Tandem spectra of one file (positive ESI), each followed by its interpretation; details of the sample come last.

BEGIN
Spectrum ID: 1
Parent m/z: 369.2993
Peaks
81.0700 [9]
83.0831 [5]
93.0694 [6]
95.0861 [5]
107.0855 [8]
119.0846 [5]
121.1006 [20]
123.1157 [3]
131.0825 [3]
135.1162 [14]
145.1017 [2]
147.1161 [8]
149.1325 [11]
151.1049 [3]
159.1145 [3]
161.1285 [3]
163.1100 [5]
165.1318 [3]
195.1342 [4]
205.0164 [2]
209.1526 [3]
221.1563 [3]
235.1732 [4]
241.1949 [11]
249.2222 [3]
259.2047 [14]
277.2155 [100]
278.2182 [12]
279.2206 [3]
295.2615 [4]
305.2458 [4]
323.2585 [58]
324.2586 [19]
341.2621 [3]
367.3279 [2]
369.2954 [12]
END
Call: Likely formula C22H40O4 ([M+H]+, ion C22H41O4+). Some main peaks are unassigned, so the spectrum may be mixed. Elutes at 663 s.

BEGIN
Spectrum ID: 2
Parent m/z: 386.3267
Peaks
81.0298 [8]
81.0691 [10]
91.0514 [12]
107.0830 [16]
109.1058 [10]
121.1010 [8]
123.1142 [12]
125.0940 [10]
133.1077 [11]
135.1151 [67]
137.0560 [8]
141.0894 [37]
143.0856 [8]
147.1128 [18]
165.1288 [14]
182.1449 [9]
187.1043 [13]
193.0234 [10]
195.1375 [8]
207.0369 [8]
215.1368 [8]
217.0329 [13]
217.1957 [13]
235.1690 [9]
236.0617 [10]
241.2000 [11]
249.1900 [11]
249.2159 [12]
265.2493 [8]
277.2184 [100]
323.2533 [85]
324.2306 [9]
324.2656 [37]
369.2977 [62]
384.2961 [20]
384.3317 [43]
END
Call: Best ion formula, uncertain: C22H44NO4+. Some main peaks are unassigned, so the spectrum may be mixed. Elutes at 662 s.

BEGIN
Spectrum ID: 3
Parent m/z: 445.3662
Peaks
95.0864 [6]
97.1006 [5] <C7H13+>
109.1037 [7]
119.0881 [4]
136.0875 [6]
137.0548 [4]
137.0934 [8]
149.0958 [6] <C10H13O+>
150.1318 [4]
164.0798 [13]
165.0905 [67] <C10H13O2+>
166.0933 [11]
174.1018 [6]
177.1669 [5]
189.0904 [6] <C12H13O2+>
190.0938 [4]
199.1135 [5]
203.1059 [7] <C13H15O2+>
205.1246 [14]
215.1406 [4]
219.0676 [6]
219.1423 [7]
230.1511 [5]
231.1338 [6]
231.1662 [4]
345.2853 [4]
357.2699 [4]
360.3015 [4]
405.2623 [3]
427.3548 [84] <C29H47O2+ (loss of H2O)>
428.3626 [100] <C29H48O2+•>
429.3638 [12]
430.3633 [4]
431.2755 [5]
443.3640 [5]
445.3627 [15] <C29H49O3+ (precursor)>
END
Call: Likely formula C29H48O3 ([M+H]+, ion C29H49O3+). Class: Prenol lipids. Estimated probability 0.82. Elutes at 668 s.
Candidates for C29H48O3 [M+H]+, with the chance of each: 4% Cc1c(C)c2c(c(C)c1O)CC(=O)C(C)(CCCC(C)CCCC(C)CCCC(C)C)O2; 3% Cc1c(C)c2c(c(C)c1O)CCC(C)(CCCC(C)CCCC(C)CCCC(C)C=O)O2 (in silico); 3% Cc1c(C)c2c(c(C)c1O)CCC(C)(CCCC(C)CCCC(C)CCCC1(C)CO1)O2 (in silico); 90% none of these

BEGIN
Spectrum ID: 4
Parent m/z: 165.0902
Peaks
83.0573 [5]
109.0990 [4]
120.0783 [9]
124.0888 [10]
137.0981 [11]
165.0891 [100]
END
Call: Best ion formula, uncertain: C10H13O2+. May be an in-source fragment. Elutes at 668 s.

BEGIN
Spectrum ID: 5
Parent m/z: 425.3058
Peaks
81.0691 [33] <C6H9+>
83.0860 [22] <C6H11+>
95.0865 [27]
97.0647 [11] <C6H9O+>
105.0441 [11]
107.0828 [13]
109.1008 [32] <C8H13+>
119.0851 [21] <C9H11+>
121.1011 [28] <C9H13+>
123.0825 [16]
133.1035 [25]
135.1149 [11]
137.1321 [59] <C10H17+>
145.1013 [33] <C11H13+>
147.1138 [13]
149.0946 [10] <C10H13O+>
149.1331 [19]
150.1376 [13]
159.1175 [16]
161.1329 [19]
163.1515 [21]
165.0894 [100] <C10H13O2+>
167.0691 [45] <C9H11O3+>
173.0952 [18] <C12H13O+>
175.1117 [11] <C12H15O+>
185.1335 [11]
201.1655 [12]
207.0999 [14] <C12H15O3+>
259.2478 [11]
271.2533 [14]
275.1644 [12] <C17H23O3+ (loss of C11H18)>
311.2349 [12] <C22H31O+ (loss of C6H10O2)>
409.3439 [27]
410.3568 [13]
423.3644 [11]
425.3015 [52] <C28H41O3+ (precursor)>
END
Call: Best ion formula, uncertain: C28H41O3+. This scan alone may not settle the call. Estimated probability 0.79. Elutes at 669 s.
Candidates for C28H40O3 [M+H]+, with the chance of each: 32% COC1=CC(=O)C(C)=C(CC=C(C)CCC=C(C)CCC=C(C)CCC=C(C)C)C1=O; 68% none of these

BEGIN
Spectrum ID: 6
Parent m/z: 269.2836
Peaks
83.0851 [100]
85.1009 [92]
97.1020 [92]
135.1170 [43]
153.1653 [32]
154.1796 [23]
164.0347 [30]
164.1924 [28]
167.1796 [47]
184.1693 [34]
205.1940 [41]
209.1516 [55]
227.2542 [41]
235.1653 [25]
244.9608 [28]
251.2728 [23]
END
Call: Likely formula C18H36O ([M+H]+, ion C18H37O+). Elutes at 663 s.

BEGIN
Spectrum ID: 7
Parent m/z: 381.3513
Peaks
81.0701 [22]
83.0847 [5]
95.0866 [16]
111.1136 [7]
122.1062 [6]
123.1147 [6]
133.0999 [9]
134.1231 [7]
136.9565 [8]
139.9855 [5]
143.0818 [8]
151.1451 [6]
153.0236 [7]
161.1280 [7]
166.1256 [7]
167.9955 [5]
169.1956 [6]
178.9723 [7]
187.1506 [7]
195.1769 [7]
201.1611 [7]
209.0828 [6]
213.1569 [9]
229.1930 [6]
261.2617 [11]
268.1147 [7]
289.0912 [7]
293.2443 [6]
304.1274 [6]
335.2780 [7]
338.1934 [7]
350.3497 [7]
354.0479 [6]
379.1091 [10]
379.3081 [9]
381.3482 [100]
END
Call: Low-mass fragments fit 161.1280 C7H17N2O2+, 133.0999 C10H13+, 83.0847 C6H11+, 81.0701 C6H9+. Elutes at 669 s.

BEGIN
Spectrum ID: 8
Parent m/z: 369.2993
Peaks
81.0688 [7] <C6H9+>
93.0682 [7]
95.0853 [8] <C7H11+>
107.0819 [5]
109.1013 [11] <C8H13+>
111.0778 [4]
119.0862 [4]
121.1010 [34] <C9H13+>
123.1168 [5] <C9H15+>
129.0732 [4]
131.0856 [7] <C10H11+>
133.1016 [12] <C10H13+>
135.1149 [12]
137.0972 [3]
147.1164 [5] <C11H15+>
149.1331 [8]
151.1109 [8] <C10H15O+>
161.1316 [10] <C12H17+>
165.1246 [3]
167.1052 [3]
195.1389 [5]
213.1632 [3]
241.1916 [8]
249.2219 [7]
259.2033 [15]
277.2143 [98]
278.2163 [10]
279.2197 [5]
305.2499 [5]
323.2003 [5]
323.2582 [100] <C20H35O3+ (loss of C2H6O)>
324.2599 [20]
341.2692 [5]
367.1608 [4]
367.2063 [4]
369.2968 [16] <C22H41O4+ (precursor)>
END
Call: Tentatively diethyl (Z)-octadec-9-enedioate, CCOC(=O)CCCCCCCC=CCCCCCCCC(=O)OCC or a related isomer (C22H40O4, [M+H]+). Class: Fatty Acyls. Estimated probability 0.50. Elutes at 661 s.
Candidates for C22H40O4 [M+H]+, with the chance of each: 50% diethyl (Z)-octadec-9-enedioate, CCOC(=O)CCCCCCCC=CCCCCCCCC(=O)OCC; 5% diethyl 2-pentadecylidenepropanedioate, CCCCCCCCCCCCCCC=C(C(=O)OCC)C(=O)OCC; 45% none of these

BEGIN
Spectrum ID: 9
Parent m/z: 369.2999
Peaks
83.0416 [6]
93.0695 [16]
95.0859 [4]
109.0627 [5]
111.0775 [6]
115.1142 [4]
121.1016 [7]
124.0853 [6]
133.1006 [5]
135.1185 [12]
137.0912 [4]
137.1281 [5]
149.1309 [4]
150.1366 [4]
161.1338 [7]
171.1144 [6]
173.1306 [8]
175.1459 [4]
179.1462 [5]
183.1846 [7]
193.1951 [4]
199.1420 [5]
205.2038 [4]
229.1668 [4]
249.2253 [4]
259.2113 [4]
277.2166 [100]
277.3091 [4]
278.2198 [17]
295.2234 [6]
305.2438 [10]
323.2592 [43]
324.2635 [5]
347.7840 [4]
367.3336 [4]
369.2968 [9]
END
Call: Best ion formula, uncertain: C22H41O4+. Another ion of the same compound would help confirm this. Some main peaks are unassigned, so the spectrum may be mixed. Elutes at 661 s.

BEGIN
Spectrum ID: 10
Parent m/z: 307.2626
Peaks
81.0693 [13] <C6H9+>
95.0852 [20] <C7H11+>
109.1009 [14] <C8H13+ (loss of C12H22O2)>
110.1038 [3]
119.0835 [3]
121.1012 [3] <C9H13+ (loss of C11H22O2)>
123.1167 [20] <C9H15+ (loss of C11H20O2)>
124.1193 [2]
133.1006 [2] <C10H13+ (loss of C10H22O2)>
135.1170 [4] <C10H15+ (loss of C10H20O2)>
137.0962 [2] <C9H13O+ (loss of C11H22O)>
137.1324 [13] <C10H17+ (loss of C10H18O2)>
145.1022 [3]
147.1182 [2]
149.1318 [2] <C11H17+ (loss of C9H18O2)>
151.1484 [6] <C11H19+ (loss of C9H16O2)>
159.1183 [3]
161.1324 [4] <C12H17+ (loss of C8H18O2)>
163.1512 [2]
165.1265 [5] <C11H17O+ (loss of C9H18O)>
165.1623 [2] <C12H21+ (loss of C8H14O2)>
173.1313 [3]
177.1266 [3] <C12H17O+ (loss of C8H18O)>
177.1635 [5] <C13H21+ (loss of C7H14O2)>
179.1436 [2]
187.1491 [2]
191.1450 [4]
205.1578 [2] <C14H21O+ (loss of C6H14O)>
223.1649 [3]
225.1839 [3] <C14H25O2+ (loss of C6H10)>
237.1862 [2]
243.2101 [6] <C18H27+ (loss of C2H8O2)>
251.2025 [2]
261.2192 [21] <C18H29O+ (loss of C2H6O)>
262.2240 [5]
307.2623 [100] <C20H35O2+ (precursor)>
END
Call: Likely formula C20H34O2 ([M+H]+, ion C20H35O2+). Class: Fatty Acyls. Estimated probability 0.93. Elutes at 671 s.

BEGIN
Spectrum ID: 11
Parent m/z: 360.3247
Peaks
83.0808 [2]
85.1000 [2] <C6H13+>
103.0573 [1]
105.0700 [15] <C8H9+>
109.1006 [2] <C8H13+>
122.0616 [2]
122.0961 [19] <C8H12N+>
123.1157 [2] <C9H15+>
133.1043 [2]
136.0903 [1]
155.1047 [2]
155.1414 [3]
178.9597 [3]
198.1252 [3]
209.9793 [1]
239.2483 [2]
251.9078 [1]
256.2617 [3] <C16H34NO+ (loss of C8H8)>
265.1436 [2]
273.1841 [1]
277.2472 [1]
280.0125 [1]
282.1089 [1]
295.2643 [1]
312.3358 [2]
313.2518 [1]
313.2835 [1]
314.2666 [2]
341.2291 [1]
341.2969 [2]
341.3336 [4]
349.9344 [1]
357.7789 [1]
358.0522 [1]
360.3260 [100] <C24H42NO+ (precursor)>
END
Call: [M+H]+ of C24H41NO; probably C16 0 N-Acyl 2-phenylethylamine, CCCCCCCCCCCCCCCC(=O)NCCc1ccccc1 or a near isomer. Estimated probability 0.75. Elutes at 665 s.
Candidates for C24H41NO [M+H]+, with the chance of each: 43% C16 0 N-Acyl 2-phenylethylamine, CCCCCCCCCCCCCCCC(=O)NCCc1ccccc1; 3% N-[(4-methylphenyl)methyl]hexadecanamide, CCCCCCCCCCCCCCCC(=O)NCc1ccc(C)cc1; 54% none of these

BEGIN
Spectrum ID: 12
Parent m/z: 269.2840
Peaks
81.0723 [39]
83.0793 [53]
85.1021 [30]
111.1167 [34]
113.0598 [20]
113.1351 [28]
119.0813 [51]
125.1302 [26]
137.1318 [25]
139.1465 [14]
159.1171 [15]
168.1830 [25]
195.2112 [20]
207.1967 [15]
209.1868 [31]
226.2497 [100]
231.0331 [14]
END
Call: The ion is C18H37O+. This scan alone may not settle the call. Some main peaks are unassigned, so the spectrum may be mixed. Elutes at 662 s.

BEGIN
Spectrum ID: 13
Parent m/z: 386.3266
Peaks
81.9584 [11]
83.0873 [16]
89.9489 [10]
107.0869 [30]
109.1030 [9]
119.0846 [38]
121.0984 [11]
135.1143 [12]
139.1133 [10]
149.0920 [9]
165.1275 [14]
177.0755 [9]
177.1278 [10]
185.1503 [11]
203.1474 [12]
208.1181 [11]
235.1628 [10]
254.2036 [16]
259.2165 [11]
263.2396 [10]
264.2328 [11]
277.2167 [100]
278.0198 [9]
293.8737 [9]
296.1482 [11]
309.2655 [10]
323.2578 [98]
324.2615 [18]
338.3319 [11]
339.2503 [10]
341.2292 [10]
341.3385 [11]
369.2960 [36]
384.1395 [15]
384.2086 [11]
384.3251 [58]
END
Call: Best ion formula, uncertain: C22H44NO4+. Some main peaks are unassigned, so the spectrum may be mixed. Elutes at 664 s.

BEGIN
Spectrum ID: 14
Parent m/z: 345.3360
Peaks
75.0439 [57] <C3H7O2+>
76.0463 [8]
83.0823 [7]
85.0996 [65]
93.0544 [100] <C3H9O3+>
94.0568 [5]
97.0968 [10]
99.1153 [6]
111.1146 [10]
113.1241 [10]
117.0698 [7]
125.1341 [7]
135.0369 [6]
139.1477 [6] <C10H19+>
156.1724 [3]
183.2070 [8]
226.2209 [6]
251.2481 [6]
271.1154 [8]
302.2937 [5]
322.9132 [12]
328.3177 [5]
END
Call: A weak lead: MG O-18:0, C21H44O3, [M+H]+. This scan alone may not settle the call. Estimated probability 0.60. Elutes at 672 s.

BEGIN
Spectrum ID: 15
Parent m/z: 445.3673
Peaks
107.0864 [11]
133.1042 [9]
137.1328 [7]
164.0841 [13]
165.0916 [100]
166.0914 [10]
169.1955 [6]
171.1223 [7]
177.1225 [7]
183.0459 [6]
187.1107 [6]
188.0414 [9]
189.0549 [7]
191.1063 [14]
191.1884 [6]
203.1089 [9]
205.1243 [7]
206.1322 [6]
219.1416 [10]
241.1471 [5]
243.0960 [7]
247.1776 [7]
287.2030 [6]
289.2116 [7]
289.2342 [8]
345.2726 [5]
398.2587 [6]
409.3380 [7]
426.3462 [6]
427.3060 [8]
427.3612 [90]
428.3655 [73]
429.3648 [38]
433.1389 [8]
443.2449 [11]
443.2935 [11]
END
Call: The ion is C29H49O3+. This scan alone may not settle the call. Elutes at 669 s.

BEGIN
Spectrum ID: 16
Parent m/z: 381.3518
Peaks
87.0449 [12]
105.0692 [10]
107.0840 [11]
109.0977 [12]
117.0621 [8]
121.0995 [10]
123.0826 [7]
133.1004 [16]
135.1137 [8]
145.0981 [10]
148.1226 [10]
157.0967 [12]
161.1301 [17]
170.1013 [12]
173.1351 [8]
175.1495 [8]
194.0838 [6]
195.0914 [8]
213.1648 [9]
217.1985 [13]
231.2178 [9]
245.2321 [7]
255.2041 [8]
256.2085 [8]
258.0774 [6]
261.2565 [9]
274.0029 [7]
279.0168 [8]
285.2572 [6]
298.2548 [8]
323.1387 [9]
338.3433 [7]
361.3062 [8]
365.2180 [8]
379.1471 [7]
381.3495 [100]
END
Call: Low-mass fragments fit 157.0967 C7H13N2O2+, 133.1004 C10H13+, 105.0692 C8H9+. Elutes at 667 s.

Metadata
Organism or sample type: Mus musculus
Mass spectrometer: Bruker impact HD (Q-TOF)
Preparation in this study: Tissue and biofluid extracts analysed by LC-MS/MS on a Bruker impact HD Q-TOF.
Sample: time: embryonic day 17.5
Project: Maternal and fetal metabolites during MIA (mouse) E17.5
Keywords: Microbiome, pregnancy, fetomaternal
